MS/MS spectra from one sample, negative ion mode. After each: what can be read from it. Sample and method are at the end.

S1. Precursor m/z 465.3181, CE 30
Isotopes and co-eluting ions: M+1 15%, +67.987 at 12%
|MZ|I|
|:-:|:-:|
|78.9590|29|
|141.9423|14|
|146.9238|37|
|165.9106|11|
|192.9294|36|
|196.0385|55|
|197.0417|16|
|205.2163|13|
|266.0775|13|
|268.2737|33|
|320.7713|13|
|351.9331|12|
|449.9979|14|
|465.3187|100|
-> The ion is C23H47NO6P-. What was isolated is the M+1 isotope of that ion. RT 361 s.

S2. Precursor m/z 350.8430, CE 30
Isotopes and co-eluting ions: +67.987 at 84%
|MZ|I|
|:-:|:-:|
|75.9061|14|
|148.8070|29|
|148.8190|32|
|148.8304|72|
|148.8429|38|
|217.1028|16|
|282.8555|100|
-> Reads as inorganic or metal-containing ion. Estimated probability 0.65. RT 370 s.

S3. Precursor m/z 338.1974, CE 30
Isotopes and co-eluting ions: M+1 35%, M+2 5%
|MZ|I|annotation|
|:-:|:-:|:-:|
|196.8616|17||
|218.0091|17||
|221.1547|100|C14H21O2-|
|235.1211|83|C13H17NO3-•|
-> Tentative composition C18H28NO5-. This scan alone may not settle the call. Estimated probability 0.73. RT 356 s.

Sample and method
Sample origin: Helicoverpa armigera
Instrument: Thermo Fusion Tribrid Orbitrap
Time: mid response (12-24 h)
Method: negative mode
Treatment: artificial diet (control)
Material: whole larvae
Medium: artificial diet
Sample metadata: sample source: Mid
Study: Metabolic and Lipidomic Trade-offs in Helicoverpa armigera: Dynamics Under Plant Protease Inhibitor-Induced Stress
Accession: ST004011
